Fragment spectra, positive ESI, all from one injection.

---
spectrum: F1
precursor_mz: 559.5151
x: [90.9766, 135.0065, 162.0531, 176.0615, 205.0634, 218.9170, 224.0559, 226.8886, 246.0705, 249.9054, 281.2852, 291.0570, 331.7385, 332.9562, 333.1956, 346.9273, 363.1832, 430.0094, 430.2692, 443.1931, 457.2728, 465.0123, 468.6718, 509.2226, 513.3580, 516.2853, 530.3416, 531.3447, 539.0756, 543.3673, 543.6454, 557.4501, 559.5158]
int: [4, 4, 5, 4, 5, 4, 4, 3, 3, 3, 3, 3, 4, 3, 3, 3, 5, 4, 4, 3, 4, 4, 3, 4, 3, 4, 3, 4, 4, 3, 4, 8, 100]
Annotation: Best ion formula, uncertain: C34H68N2NaO2+. Another ion of the same compound would help confirm this. Elutes at 10.5 min.

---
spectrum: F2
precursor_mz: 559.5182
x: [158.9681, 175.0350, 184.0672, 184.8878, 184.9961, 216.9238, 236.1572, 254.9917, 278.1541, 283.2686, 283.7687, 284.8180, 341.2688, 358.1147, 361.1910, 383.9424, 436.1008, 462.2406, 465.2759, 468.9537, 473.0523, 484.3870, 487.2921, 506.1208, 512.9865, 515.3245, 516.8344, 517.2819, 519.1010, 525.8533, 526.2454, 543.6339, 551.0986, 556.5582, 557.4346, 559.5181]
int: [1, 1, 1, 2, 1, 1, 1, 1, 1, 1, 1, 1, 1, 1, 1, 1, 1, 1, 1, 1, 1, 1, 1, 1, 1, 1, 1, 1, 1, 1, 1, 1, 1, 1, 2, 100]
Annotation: Best ion formula, uncertain: C34H68N2NaO2+. Another ion of the same compound would help confirm this. Elutes at 10.6 min.

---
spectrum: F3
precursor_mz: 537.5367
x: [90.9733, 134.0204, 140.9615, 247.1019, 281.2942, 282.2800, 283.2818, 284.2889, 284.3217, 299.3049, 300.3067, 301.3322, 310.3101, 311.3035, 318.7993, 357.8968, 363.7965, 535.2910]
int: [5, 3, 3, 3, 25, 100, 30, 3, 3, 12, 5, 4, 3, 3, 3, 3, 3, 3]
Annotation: Best ion formula, uncertain: C34H69N2O2+. This scan alone may not settle the call. Estimated probability 0.82. Elutes at 10.6 min.
Possible structures for C34H68N2O2 [M+H]+ (probability): 0.21 N-[2-(hexadecanoylamino)ethyl]hexadecanamide, CCCCCCCCCCCCCCCC(=O)NCCNC(=O)CCCCCCCCCCCCCCC; 0.04 2-hexyl-N-[2-(2-hexyldecanoylamino)ethyl]decanamide, CCCCCCCCC(CCCCCC)C(=O)NCCNC(=O)C(CCCCCC)CCCCCCCC; 0.75 none of these
Peak formulas, by exact mass: 299.3049 C18H39N2O+; 282.2800 C18H36NO+; 281.2942 C18H37N2+

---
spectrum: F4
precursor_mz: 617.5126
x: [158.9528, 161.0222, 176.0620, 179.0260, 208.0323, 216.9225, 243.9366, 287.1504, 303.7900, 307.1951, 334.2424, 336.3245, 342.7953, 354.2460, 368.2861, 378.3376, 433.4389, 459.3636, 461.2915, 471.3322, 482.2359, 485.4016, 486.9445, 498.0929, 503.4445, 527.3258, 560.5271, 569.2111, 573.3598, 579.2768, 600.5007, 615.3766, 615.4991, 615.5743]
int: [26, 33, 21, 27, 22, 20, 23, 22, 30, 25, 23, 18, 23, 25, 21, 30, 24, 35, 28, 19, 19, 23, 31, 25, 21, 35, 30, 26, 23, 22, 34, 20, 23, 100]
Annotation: Best ion formula, uncertain: C39H69O5+. Some main peaks are unassigned, so the spectrum may be mixed. Elutes at 10.7 min.

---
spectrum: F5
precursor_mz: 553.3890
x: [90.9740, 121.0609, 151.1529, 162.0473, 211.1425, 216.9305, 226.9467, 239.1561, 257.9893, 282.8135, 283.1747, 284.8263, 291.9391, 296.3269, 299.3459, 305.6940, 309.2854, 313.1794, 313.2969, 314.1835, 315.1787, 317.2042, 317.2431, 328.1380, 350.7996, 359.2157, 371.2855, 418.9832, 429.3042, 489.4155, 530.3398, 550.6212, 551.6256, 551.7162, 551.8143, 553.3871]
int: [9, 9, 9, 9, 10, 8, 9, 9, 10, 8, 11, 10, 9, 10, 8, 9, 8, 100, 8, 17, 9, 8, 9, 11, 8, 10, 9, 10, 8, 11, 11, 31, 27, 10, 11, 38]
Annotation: Best ion formula, uncertain: C33H54NaO5+. This scan alone may not settle the call. Elutes at 10.9 min.

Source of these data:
Source given for the study: Homo sapiens
MS platform: maXis
Preparation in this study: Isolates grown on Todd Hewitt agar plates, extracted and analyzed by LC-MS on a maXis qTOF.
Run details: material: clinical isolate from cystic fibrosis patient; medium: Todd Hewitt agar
Study: CF Strains Todd Hewitt Agar
